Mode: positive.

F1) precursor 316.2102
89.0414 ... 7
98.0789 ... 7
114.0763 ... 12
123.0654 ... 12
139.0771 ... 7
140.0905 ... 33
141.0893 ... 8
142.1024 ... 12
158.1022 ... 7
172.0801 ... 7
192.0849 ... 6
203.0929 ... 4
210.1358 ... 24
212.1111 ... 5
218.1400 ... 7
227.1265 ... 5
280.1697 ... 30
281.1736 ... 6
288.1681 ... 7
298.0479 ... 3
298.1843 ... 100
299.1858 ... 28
Ion formula probably C16H30NO5+. A better scan would help confirm this. Much of the strong signal is not assigned to this ion. Retention time: 69 s.

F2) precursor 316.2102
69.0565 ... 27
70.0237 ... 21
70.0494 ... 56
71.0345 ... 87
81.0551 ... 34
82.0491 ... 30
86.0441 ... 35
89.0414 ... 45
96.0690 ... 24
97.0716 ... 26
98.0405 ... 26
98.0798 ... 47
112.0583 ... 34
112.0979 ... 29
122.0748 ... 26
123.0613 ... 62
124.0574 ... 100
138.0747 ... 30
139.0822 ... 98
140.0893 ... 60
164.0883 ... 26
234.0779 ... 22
Ion formula probably C16H30NO5+. A better scan would help confirm this. Much of the strong signal is not assigned to this ion. Retention time: 69 s.

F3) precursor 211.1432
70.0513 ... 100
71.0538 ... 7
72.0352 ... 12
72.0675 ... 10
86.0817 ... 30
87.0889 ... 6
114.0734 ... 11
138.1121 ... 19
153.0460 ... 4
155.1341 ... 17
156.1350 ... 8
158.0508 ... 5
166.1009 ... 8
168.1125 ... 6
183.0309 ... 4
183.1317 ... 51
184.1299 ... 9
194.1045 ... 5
Ion formula probably C11H19N2O2+. A better scan would help confirm this. Retention time: 70 s.

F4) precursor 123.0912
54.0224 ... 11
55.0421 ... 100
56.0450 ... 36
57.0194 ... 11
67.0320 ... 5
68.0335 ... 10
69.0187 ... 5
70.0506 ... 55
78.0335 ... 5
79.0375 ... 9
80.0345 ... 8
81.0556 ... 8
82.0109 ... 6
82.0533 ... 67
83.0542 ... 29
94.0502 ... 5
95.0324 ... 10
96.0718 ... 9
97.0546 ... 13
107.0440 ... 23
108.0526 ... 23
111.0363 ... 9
Likely formula C7H10N2 ([M+H]+, ion C7H11N2+). Retention time: 70 s.

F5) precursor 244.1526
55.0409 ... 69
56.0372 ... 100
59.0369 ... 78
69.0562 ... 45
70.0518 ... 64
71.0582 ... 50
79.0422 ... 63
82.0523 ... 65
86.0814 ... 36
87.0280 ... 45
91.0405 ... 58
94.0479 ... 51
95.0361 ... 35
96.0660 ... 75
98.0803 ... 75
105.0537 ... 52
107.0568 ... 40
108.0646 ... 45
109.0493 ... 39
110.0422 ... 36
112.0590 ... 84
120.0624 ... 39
Ion formula probably C12H22NO4+. A better scan would help confirm this. Retention time: 70 s.

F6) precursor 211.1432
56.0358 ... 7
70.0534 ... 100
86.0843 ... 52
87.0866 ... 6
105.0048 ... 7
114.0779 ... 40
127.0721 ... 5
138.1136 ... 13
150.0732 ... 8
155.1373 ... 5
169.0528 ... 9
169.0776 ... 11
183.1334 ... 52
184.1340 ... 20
Likely formula C11H18N2O2 ([M+H]+, ion C11H19N2O2+). A better scan would help confirm this. Retention time: 71 s.

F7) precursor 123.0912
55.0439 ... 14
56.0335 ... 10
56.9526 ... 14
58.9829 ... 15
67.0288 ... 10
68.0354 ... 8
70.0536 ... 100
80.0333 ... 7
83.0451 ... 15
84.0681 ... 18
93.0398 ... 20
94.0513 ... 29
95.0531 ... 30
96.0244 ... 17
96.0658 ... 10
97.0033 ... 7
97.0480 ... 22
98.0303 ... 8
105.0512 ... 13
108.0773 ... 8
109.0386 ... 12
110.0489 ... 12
Likely formula C7H10N2 ([M+H]+, ion C7H11N2+). Retention time: 71 s.

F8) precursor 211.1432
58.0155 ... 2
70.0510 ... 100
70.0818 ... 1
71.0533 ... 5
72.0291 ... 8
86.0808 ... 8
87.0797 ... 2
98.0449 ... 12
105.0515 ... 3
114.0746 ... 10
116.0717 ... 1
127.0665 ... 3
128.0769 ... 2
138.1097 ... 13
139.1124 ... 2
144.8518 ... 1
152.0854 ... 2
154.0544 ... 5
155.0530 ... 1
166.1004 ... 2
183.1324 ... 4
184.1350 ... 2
Ion formula probably C11H19N2O2+. A better scan would help confirm this. Retention time: 72 s.

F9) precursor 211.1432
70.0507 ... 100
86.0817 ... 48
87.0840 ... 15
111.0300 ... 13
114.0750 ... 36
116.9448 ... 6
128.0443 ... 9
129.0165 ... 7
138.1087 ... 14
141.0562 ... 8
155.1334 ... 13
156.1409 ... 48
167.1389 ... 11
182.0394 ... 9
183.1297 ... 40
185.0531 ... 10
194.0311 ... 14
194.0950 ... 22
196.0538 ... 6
Ion formula probably C11H19N2O2+. A better scan would help confirm this. Retention time: 73 s.

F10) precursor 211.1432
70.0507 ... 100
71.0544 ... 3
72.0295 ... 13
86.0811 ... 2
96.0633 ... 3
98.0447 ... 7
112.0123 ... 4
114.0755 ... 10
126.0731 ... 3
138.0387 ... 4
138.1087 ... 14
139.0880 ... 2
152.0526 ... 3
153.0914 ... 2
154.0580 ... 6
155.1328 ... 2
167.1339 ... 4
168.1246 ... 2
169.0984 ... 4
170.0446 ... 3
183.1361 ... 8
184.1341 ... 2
Likely formula C11H18N2O2 ([M+H]+, ion C11H19N2O2+). Retention time: 73 s.

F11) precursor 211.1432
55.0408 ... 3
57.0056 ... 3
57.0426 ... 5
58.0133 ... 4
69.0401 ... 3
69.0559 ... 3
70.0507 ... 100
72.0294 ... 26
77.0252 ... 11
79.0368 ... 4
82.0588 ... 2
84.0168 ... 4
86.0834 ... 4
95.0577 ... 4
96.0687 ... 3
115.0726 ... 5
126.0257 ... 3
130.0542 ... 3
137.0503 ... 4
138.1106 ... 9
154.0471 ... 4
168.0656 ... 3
Likely formula C11H18N2O2 ([M+H]+, ion C11H19N2O2+). Retention time: 74 s.

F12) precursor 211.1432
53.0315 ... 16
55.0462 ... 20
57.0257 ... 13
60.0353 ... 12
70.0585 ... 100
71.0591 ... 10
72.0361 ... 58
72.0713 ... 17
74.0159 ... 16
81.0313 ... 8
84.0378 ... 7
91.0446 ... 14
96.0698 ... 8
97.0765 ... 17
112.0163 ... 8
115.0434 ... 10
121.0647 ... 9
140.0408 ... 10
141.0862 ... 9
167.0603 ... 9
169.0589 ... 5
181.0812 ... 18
Composition C11H19N2O2+; not identified further. A better scan would help confirm this. Much of the strong signal is not assigned to this ion. Retention time: 75 s.

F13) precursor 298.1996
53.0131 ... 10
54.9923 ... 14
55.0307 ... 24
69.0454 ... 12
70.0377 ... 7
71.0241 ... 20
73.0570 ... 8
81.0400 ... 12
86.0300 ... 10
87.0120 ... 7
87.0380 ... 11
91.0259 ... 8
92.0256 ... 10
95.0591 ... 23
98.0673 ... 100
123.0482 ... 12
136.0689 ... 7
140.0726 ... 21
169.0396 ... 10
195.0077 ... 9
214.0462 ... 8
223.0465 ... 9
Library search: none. No confident formula. Small ions: 71.0241 C2H3N2O+, 69.0454 C3H5N2+, 53.0131 C2HN2+. Retention time: 76 s.

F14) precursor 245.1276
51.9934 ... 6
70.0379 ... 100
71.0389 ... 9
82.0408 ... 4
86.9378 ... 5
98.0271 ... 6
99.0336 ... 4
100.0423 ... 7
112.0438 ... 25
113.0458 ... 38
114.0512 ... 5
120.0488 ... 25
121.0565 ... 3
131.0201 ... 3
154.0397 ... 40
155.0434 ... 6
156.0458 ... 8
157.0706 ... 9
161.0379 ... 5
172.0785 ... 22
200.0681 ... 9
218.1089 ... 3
Ion formula probably C14H17N2O2+. A better scan would help confirm this. Much of the strong signal is not assigned to this ion. Retention time: 77 s.

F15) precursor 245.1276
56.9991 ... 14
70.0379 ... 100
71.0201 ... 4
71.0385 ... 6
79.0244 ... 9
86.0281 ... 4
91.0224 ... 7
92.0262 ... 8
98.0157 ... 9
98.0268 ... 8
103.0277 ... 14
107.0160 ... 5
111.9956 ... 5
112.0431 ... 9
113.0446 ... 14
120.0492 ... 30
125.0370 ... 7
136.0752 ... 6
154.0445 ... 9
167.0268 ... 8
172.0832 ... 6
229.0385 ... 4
Ion formula probably C14H17N2O2+. A better scan would help confirm this. Much of the strong signal is not assigned to this ion. Retention time: 77 s.

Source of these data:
Organism or sample type: Antarctic bacteria
Acquired on: Agilent QTOF
Medium: YES
Treatment: untreated control
Study: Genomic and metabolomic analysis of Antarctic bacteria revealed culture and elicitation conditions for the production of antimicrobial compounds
